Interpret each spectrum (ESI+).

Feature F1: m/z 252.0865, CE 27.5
mz 206.0812 intens 44 [C11H12NO3+]
mz 188.0705 intens 17 [C11H10NO2+]
mz 146.0600 intens 18 [C9H8NO+]
mz 120.0810 intens 100 [C8H10N+ phenylalanine immonium]
mz 118.0653 intens 11 [C8H8N+]
mz 103.0545 intens 7 [C8H7+]
mz 98.9846 intens 10
Result: Likely n-carboxyacetyl-d-phenylalanine, O=C(O)CC(=O)NC(Cc1ccccc1)C(=O)O (C12H13NO5, [M+H]+). Likely class: Carboxylic acids and derivatives.
Candidates for C12H13NO5 [M+H]+, with the chance of each: n-carboxyacetyl-d-phenylalanine, O=C(O)CC(=O)NC(Cc1ccccc1)C(=O)O, p=0.75; not listed, p=0.25

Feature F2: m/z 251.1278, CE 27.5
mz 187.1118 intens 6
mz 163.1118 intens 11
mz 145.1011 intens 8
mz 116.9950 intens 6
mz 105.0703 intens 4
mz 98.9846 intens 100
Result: Ion formula C14H19O4+; adduct and structure open. Some main peaks are unassigned, so the spectrum may be mixed.

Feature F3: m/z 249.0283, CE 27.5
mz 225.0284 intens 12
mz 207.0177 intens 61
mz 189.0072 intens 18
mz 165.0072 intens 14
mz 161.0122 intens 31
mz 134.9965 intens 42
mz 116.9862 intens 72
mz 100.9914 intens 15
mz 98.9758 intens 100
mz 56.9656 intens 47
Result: Likely calcium adduct ion: CaC7H13O7+.

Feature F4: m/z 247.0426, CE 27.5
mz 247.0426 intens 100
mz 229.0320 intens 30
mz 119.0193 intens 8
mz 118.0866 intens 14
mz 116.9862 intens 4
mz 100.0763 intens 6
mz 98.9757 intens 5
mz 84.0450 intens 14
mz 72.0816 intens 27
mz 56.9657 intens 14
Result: Precursor loses H2O to 229.0320.

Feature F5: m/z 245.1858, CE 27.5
mz 159.0919 intens 6
mz 86.0970 intens 100 [C5H12N+]
mz 69.0706 intens 11 [C5H9+]
Result: Tentatively H-Leu-Ile-OH, CCC(C)C(NC(=O)C(N)CC(C)C)C(=O)O or a related isomer (C12H24N2O3, [M+H]+). Likely class: Carboxylic acids and derivatives.

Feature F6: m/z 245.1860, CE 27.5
mz 86.0970 intens 100 [C5H12N+]
mz 69.0707 intens 13 [C5H9+]
Result: Tentatively H-Leu-Ile-OH, CCC(C)C(NC(=O)C(N)CC(C)C)C(=O)O or a related isomer (C12H24N2O3, [M+H]+). Likely class: Carboxylic acids and derivatives.
Candidates for C12H24N2O3 [M+H]+, with the chance of each: Isoleucylisoleucine, CCC(C)C(N)C(=O)NC(C(=O)O)C(C)CC, p=0.06; Leucylleucine, CC(C)CC(N)C(=O)NC(CC(C)C)C(=O)O, p=0.05; H-Leu-Ile-OH, CCC(C)C(NC(=O)C(N)CC(C)C)C(=O)O, p=0.05; H-Ile-Leu-OH, CCC(C)C(N)C(=O)NC(CC(C)C)C(=O)O, p=0.04; not listed, p=0.80

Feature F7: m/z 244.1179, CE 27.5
mz 244.1181 intens 41 [precursor]
mz 198.1124 intens 12 [C10H16NO3+]
mz 184.0966 intens 5 [C9H14NO3+]
mz 166.0863 intens 15 [C9H12NO2+]
mz 148.0605 intens 97 [C5H10NO4+]
mz 124.0760 intens 6 [C7H10NO+]
mz 102.0554 intens 100 [C4H8NO2+]
mz 88.0399 intens 63 [C3H6NO2+]
mz 69.0707 intens 88 [C5H9+]
mz 60.0453 intens 9 [C2H6NO+]
Result: Likely formula C11H17NO5 ([M+H]+, ion C11H18NO5+). Likely class: Carboxylic acids and derivatives.

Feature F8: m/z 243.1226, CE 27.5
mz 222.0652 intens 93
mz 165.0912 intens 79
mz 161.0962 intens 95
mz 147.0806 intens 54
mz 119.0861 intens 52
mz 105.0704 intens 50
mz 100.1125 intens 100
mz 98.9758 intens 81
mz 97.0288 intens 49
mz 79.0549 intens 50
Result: Fragments with one fitting formula: 165.0912 C10H13O2+, 119.0861 C9H11+, 105.0704 C8H9+, 100.1125 C6H14N+, 97.0288 C5H5O2+.

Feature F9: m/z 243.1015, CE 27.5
mz 243.1015 intens 100 [precursor]
mz 165.0699 intens 18 [C13H9+]
mz 149.0597 intens 28 [C9H9O2+]
mz 133.0648 intens 23 [C9H9O+]
mz 123.0441 intens 12 [C7H7O2+]
mz 121.0650 intens 49 [C8H9O+]
mz 119.0493 intens 23 [C8H7O+]
mz 107.0495 intens 22 [C7H7O+]
mz 105.0702 intens 16 [C8H9+]
mz 91.0548 intens 34 [C7H7+]
Result: Likely Pinostilbene, COc1cc(O)cc(C=Cc2ccc(O)cc2)c1 or a close isomer (C15H14O3, [M+H]+). Likely class: Stilbenes.
Candidates for C15H14O3 [M+H]+, with the chance of each: Pinostilbene, COc1cc(O)cc(C=Cc2ccc(O)cc2)c1, p=0.36; 3-[2-(2-hydroxyphenyl)ethenyl]-5-methoxyphenol, COc1cc(O)cc(C=Cc2ccccc2O)c1, p=0.11; Desoxyrhapontigenin, COc1ccc(C=Cc2cc(O)cc(O)c2)cc1, p=0.05; 3-[(E)-2-(3-hydroxyphenyl)ethenyl]-5-methoxyphenol, COc1cc(O)cc(C=Cc2cccc(O)c2)c1, p=0.03; not listed, p=0.45

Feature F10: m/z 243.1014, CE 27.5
mz 243.1015 intens 100 [precursor]
mz 202.0623 intens 14 [C12H10O3+•]
mz 165.0703 intens 18 [C13H9+]
mz 149.0598 intens 21 [C9H9O2+]
mz 133.0648 intens 19 [C9H9O+]
mz 121.0650 intens 40 [C8H9O+]
mz 119.0494 intens 22 [C8H7O+]
mz 107.0495 intens 18 [C7H7O+]
mz 105.0702 intens 15 [C8H9+]
mz 91.0548 intens 37 [C7H7+]
Result: Likely Pinostilbene, COc1cc(O)cc(C=Cc2ccc(O)cc2)c1 or a close isomer (C15H14O3, [M+H]+). Likely class: Stilbenes.
Candidates for C15H14O3 [M+H]+, with the chance of each: Pinostilbene, COc1cc(O)cc(C=Cc2ccc(O)cc2)c1, p=0.35; 3-[2-(2-hydroxyphenyl)ethenyl]-5-methoxyphenol, COc1cc(O)cc(C=Cc2ccccc2O)c1, p=0.11; Desoxyrhapontigenin, COc1ccc(C=Cc2cc(O)cc(O)c2)cc1, p=0.05; 3-[(E)-2-(3-hydroxyphenyl)ethenyl]-5-methoxyphenol, COc1cc(O)cc(C=Cc2cccc(O)c2)c1, p=0.03; not listed, p=0.46

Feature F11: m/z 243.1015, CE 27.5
mz 243.1016 intens 100 [precursor]
mz 183.0807 intens 11 [C13H11O+]
mz 165.0698 intens 20 [C13H9+]
mz 149.0599 intens 27 [C9H9O2+]
mz 133.0650 intens 21 [C9H9O+]
mz 121.0651 intens 37 [C8H9O+]
mz 119.0494 intens 19 [C8H7O+]
mz 107.0496 intens 20 [C7H7O+]
mz 105.0703 intens 13 [C8H9+]
mz 91.0548 intens 27 [C7H7+]
Result: Likely Pinostilbene, COc1cc(O)cc(C=Cc2ccc(O)cc2)c1 or a close isomer (C15H14O3, [M+H]+). Likely class: Stilbenes.
Candidates for C15H14O3 [M+H]+, with the chance of each: Pinostilbene, COc1cc(O)cc(C=Cc2ccc(O)cc2)c1, p=0.36; 3-[2-(2-hydroxyphenyl)ethenyl]-5-methoxyphenol, COc1cc(O)cc(C=Cc2ccccc2O)c1, p=0.11; Desoxyrhapontigenin, COc1ccc(C=Cc2cc(O)cc(O)c2)cc1, p=0.05; 3-[(E)-2-(3-hydroxyphenyl)ethenyl]-5-methoxyphenol, COc1cc(O)cc(C=Cc2cccc(O)c2)c1, p=0.03; not listed, p=0.45

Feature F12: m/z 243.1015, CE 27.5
mz 243.1016 intens 100 [precursor]
mz 165.0700 intens 17 [C13H9+]
mz 149.0597 intens 29 [C9H9O2+]
mz 133.0649 intens 24 [C9H9O+]
mz 123.0443 intens 12 [C7H7O2+]
mz 121.0650 intens 50 [C8H9O+]
mz 119.0494 intens 24 [C8H7O+]
mz 107.0495 intens 24 [C7H7O+]
mz 105.0703 intens 15 [C8H9+]
mz 91.0548 intens 37 [C7H7+]
Result: Likely Pinostilbene, COc1cc(O)cc(C=Cc2ccc(O)cc2)c1 or a close isomer (C15H14O3, [M+H]+). Likely class: Stilbenes.
Candidates for C15H14O3 [M+H]+, with the chance of each: Pinostilbene, COc1cc(O)cc(C=Cc2ccc(O)cc2)c1, p=0.36; 3-[2-(2-hydroxyphenyl)ethenyl]-5-methoxyphenol, COc1cc(O)cc(C=Cc2ccccc2O)c1, p=0.11; Desoxyrhapontigenin, COc1ccc(C=Cc2cc(O)cc(O)c2)cc1, p=0.05; 3-[(E)-2-(3-hydroxyphenyl)ethenyl]-5-methoxyphenol, COc1cc(O)cc(C=Cc2cccc(O)c2)c1, p=0.03; not listed, p=0.45

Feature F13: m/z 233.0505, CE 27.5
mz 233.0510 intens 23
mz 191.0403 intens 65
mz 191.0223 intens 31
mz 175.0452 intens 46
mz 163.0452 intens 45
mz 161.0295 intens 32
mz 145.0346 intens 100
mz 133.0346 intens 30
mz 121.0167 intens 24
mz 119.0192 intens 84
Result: Precursor loses C2H2O to 191.0403.

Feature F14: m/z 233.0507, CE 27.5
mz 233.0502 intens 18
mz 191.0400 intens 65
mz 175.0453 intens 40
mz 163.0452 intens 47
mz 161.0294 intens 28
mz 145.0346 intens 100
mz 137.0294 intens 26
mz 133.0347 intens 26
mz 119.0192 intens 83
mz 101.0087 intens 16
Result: Precursor loses C2H2O to 191.0400, C5H8O4 to 101.0087.

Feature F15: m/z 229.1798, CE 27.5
mz 211.1693 intens 58 [C13H23O2+]
mz 169.1225 intens 40 [C10H17O2+]
mz 167.1430 intens 36 [C11H19O+]
mz 123.1170 intens 39 [C9H15+]
mz 109.1015 intens 100 [C8H13+]
mz 107.0859 intens 37 [C8H11+]
mz 83.0863 intens 43 [C6H11+]
mz 83.0498 intens 61 [C5H7O+]
mz 67.0550 intens 42 [C5H7+]
mz 55.0551 intens 65 [C4H7+]
Result: Likely formula C13H24O3 ([M+H]+, ion C13H25O3+).

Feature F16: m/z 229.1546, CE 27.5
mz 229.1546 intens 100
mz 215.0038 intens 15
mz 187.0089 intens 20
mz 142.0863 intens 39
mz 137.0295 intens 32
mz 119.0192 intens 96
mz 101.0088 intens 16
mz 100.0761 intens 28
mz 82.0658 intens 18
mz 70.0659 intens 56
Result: Ion formula probably C11H21N2O3+.

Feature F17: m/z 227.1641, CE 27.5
mz 159.1170 intens 7 [C12H15+]
mz 135.1170 intens 12 [C10H15+]
mz 107.0860 intens 7 [C8H11+]
mz 95.0861 intens 23 [C7H11+]
mz 93.0704 intens 15 [C7H9+]
mz 81.0706 intens 35 [C6H9+]
mz 79.0550 intens 14 [C6H7+]
mz 71.0500 intens 100 [C4H7O+]
mz 67.0551 intens 26 [C5H7+]
mz 55.0552 intens 8 [C4H7+]
Result: A weak lead: FA 12:2;O methyl ester, C13H22O3, [M+H]+.

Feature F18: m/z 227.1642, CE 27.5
mz 167.0705 intens 41
mz 149.1327 intens 63 [C11H17+]
mz 125.0599 intens 51 [C7H9O2+]
mz 113.0601 intens 46 [C6H9O2+]
mz 107.0859 intens 73 [C8H11+]
mz 101.0238 intens 84 [C4H5O3+]
mz 97.1017 intens 49 [C7H13+]
mz 93.0704 intens 70 [C7H9+]
mz 81.0706 intens 58 [C6H9+]
mz 55.0551 intens 100 [C4H7+]
Result: Likely formula C13H22O3 ([M+H]+, ion C13H23O3+).

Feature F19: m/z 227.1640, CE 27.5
mz 227.1638 intens 42 [precursor]
mz 209.1174 intens 28
mz 181.0858 intens 91
mz 178.0989 intens 30
mz 133.1013 intens 37 [C10H13+]
mz 107.0860 intens 31 [C8H11+]
mz 99.0810 intens 42 [C6H11O+]
mz 95.0497 intens 100 [C6H7O+]
mz 93.0704 intens 27 [C7H9+]
mz 71.0499 intens 37 [C4H7O+]
Result: Likely formula C13H22O3 ([M+H]+, ion C13H23O3+).

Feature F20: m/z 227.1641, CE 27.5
mz 227.1638 intens 74 [precursor]
mz 133.1013 intens 59 [C10H13+]
mz 123.1171 intens 100 [C9H15+]
mz 107.0859 intens 82 [C8H11+]
mz 99.0446 intens 72 [C5H7O2+]
mz 95.0861 intens 65 [C7H11+]
mz 95.0497 intens 73 [C6H7O+]
mz 93.0705 intens 74 [C7H9+]
mz 81.0705 intens 80 [C6H9+]
mz 71.0499 intens 57 [C4H7O+]
Result: Likely formula C13H22O3 ([M+H]+, ion C13H23O3+).

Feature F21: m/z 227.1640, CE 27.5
mz 227.1640 intens 24 [precursor]
mz 181.0497 intens 100
mz 167.0705 intens 41
mz 155.0704 intens 47 [C8H11O3+]
mz 140.0469 intens 57
mz 133.1013 intens 27 [C10H13+]
mz 99.0809 intens 26 [C6H11O+]
mz 95.0497 intens 92 [C6H7O+]
mz 93.0704 intens 25 [C7H9+]
mz 73.0292 intens 38 [C3H5O2+]
Result: Likely formula C13H22O3 ([M+H]+, ion C13H23O3+).

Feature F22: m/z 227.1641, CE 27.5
mz 149.1326 intens 71 [C11H17+]
mz 125.0600 intens 59 [C7H9O2+]
mz 113.0600 intens 51 [C6H9O2+]
mz 107.0859 intens 62 [C8H11+]
mz 101.0237 intens 100 [C4H5O3+]
mz 97.1017 intens 52 [C7H13+]
mz 95.0860 intens 46 [C7H11+]
mz 93.0704 intens 80 [C7H9+]
mz 81.0706 intens 54 [C6H9+]
mz 55.0551 intens 98 [C4H7+]
Result: Likely formula C13H22O3 ([M+H]+, ion C13H23O3+).

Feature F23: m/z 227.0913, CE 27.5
mz 227.0914 intens 9 [precursor]
mz 209.0808 intens 17 [C11H13O4+]
mz 181.0495 intens 100 [C9H9O4+]
mz 171.0653 intens 7 [C8H11O4+]
mz 155.0703 intens 50 [C8H11O3+ from *c1cc(OC)c(O)c(OC)c1]
mz 140.0468 intens 52 [C7H8O3+•]
mz 123.0442 intens 10 [C7H7O2+]
mz 95.0497 intens 7 [C6H7O+]
mz 73.0292 intens 37 [C3H5O2+]
mz 65.0394 intens 8 [C5H5+]
Result: Likely COc1cc(C(=O)CCO)cc(OC)c1O (C11H14O5, [M+H]+). Likely class: Organooxygen compounds.
Candidates for C11H14O5 [M+H]+, with the chance of each: COc1cc(C(=O)CCO)cc(OC)c1O, p=0.73; not listed, p=0.27

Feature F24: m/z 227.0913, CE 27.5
mz 227.0919 intens 9 [precursor]
mz 209.0810 intens 18 [C11H13O4+]
mz 181.0495 intens 100 [C9H9O4+]
mz 167.0706 intens 11 [C9H11O3+]
mz 155.0703 intens 44 [C8H11O3+]
mz 140.0469 intens 52 [C7H8O3+•]
mz 123.0444 intens 8 [C7H7O2+]
mz 95.0498 intens 10 [C6H7O+]
mz 73.0292 intens 38 [C3H5O2+]
mz 65.0393 intens 9 [C5H5+]
Result: [M+H]+ of C11H14O5; best candidate, uncertain: COc1cc(C(=O)CCO)cc(OC)c1O. Likely class: Organooxygen compounds.
Candidates for C11H14O5 [M+H]+, with the chance of each: COc1cc(C(=O)CCO)cc(OC)c1O, p=0.67; not listed, p=0.33

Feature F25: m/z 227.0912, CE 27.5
mz 227.0906 intens 11 [precursor]
mz 209.0811 intens 18 [C11H13O4+]
mz 181.0495 intens 100 [C9H9O4+]
mz 171.0653 intens 8 [C8H11O4+]
mz 155.0703 intens 48 [C8H11O3+]
mz 140.0468 intens 51 [C7H8O3+•]
mz 123.0442 intens 10 [C7H7O2+]
mz 85.0290 intens 6 [C4H5O2+]
mz 73.0292 intens 34 [C3H5O2+]
mz 65.0394 intens 7 [C5H5+]
Result: [M+H]+ of C11H14O5; best candidate, uncertain: COc1cc(C(=O)CCO)cc(OC)c1O. Likely class: Organooxygen compounds.
Candidates for C11H14O5 [M+H]+, with the chance of each: COc1cc(C(=O)CCO)cc(OC)c1O, p=0.67; not listed, p=0.33

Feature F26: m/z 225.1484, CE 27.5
mz 225.1489 intens 17 [precursor]
mz 207.1378 intens 19 [C13H19O2+]
mz 149.0961 intens 15 [C10H13O+]
mz 123.1173 intens 26 [C9H15+]
mz 123.0807 intens 45 [C8H11O+]
mz 119.0857 intens 15 [C9H11+]
mz 95.0860 intens 100 [C7H11+]
mz 85.0291 intens 36 [C4H5O2+]
mz 81.0705 intens 15 [C6H9+]
mz 67.0551 intens 24 [C5H7+]
Result: Likely formula C13H20O3 ([M+H]+, ion C13H21O3+).

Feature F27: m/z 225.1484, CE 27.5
mz 147.1169 intens 41 [C11H15+]
mz 123.0806 intens 75 [C8H11O+]
mz 111.0808 intens 32 [C7H11O+]
mz 109.0652 intens 43 [C7H9O+]
mz 95.0861 intens 100 [C7H11+]
mz 93.0704 intens 31 [C7H9+]
mz 83.0498 intens 59 [C5H7O+]
mz 81.0706 intens 46 [C6H9+]
mz 69.0707 intens 61 [C5H9+]
mz 67.0551 intens 48 [C5H7+]
Result: Ion formula probably C13H21O3+. This spectrum alone may not be enough to confirm it.

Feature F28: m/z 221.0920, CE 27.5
mz 221.0922 intens 14 [precursor]
mz 175.0866 intens 100 [C10H11N2O+]
mz 158.0601 intens 90 [C10H8NO+]
mz 157.0760 intens 30 [C10H9N2+]
mz 132.0445 intens 43 [C8H6NO+]
mz 130.0652 intens 70 [C9H8N+]
mz 94.0657 intens 4 [C6H8N+]
Result: [M+H]+ of C11H12N2O3; best candidate, uncertain: Oxindolylalanine, NC(CC1C(=O)Nc2ccccc21)C(=O)O. Likely class: Indoles and derivatives.
Candidates for C11H12N2O3 [M+H]+, with the chance of each: Oxindolylalanine, NC(CC1C(=O)Nc2ccccc21)C(=O)O, p=0.63; O=C(O)C1CC2c3ccccc3NOC2N1, p=0.04; 2-(3-amino-2-oxo-3,4-dihydro-1H-quinolin-4-yl)acetic acid, NC1C(=O)Nc2ccccc2C1CC(=O)O, p=0.04; O=C(O)C1CC2(O)c3ccccc3NC2N1, p=0.03; not listed, p=0.26

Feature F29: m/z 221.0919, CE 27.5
mz 221.0921 intens 17 [precursor]
mz 204.0655 intens 20 [C11H10NO3+]
mz 186.0549 intens 6 [C11H8NO2+]
mz 175.0866 intens 100 [C10H11N2O+]
mz 162.0549 intens 17 [C9H8NO2+]
mz 158.0600 intens 66 [C10H8NO+]
mz 157.0760 intens 20 [C10H9N2+]
mz 134.0602 intens 8 [C8H8NO+]
mz 132.0445 intens 34 [C8H6NO+]
mz 130.0652 intens 51 [C9H8N+]
Result: [M+H]+ of C11H12N2O3; best candidate, uncertain: Oxindolylalanine, NC(CC1C(=O)Nc2ccccc21)C(=O)O.
Candidates for C11H12N2O3 [M+H]+, with the chance of each: Oxindolylalanine, NC(CC1C(=O)Nc2ccccc21)C(=O)O, p=0.63; O=C(O)C1CC2c3ccccc3NOC2N1, p=0.04; 2-(3-amino-2-oxo-3,4-dihydro-1H-quinolin-4-yl)acetic acid, NC1C(=O)Nc2ccccc2C1CC(=O)O, p=0.04; O=C(O)C1CC2(O)c3ccccc3NC2N1, p=0.03; not listed, p=0.26

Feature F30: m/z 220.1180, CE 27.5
mz 220.1180 intens 20 [precursor]
mz 205.1587 intens 32
mz 204.1462 intens 11
mz 202.1074 intens 26 [C9H16NO4+]
mz 184.0969 intens 20 [C9H14NO3+]
mz 146.0600 intens 15
mz 124.0759 intens 21 [C7H10NO+]
mz 116.0345 intens 19 [C4H6NO3+ from *C(=O)NCCC(=O)O]
mz 90.0555 intens 100 [C3H8NO2+]
mz 72.0451 intens 16 [C3H6NO+]
Result: Likely pantothenic acid, CC(C)(CO)C(O)C(=O)NCCC(=O)O (C9H17NO5, [M+H]+).
Candidates for C9H17NO5 [M+H]+, with the chance of each: pantothenic acid, CC(C)(CO)C(O)C(=O)NCCC(=O)O, p=0.84; not listed, p=0.16

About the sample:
Study organism: Indigofera bungeana
Instrument: Q Exactive
Study: Reference metabolome of Indigofera bungeana, several tissues, redundant spectra removed
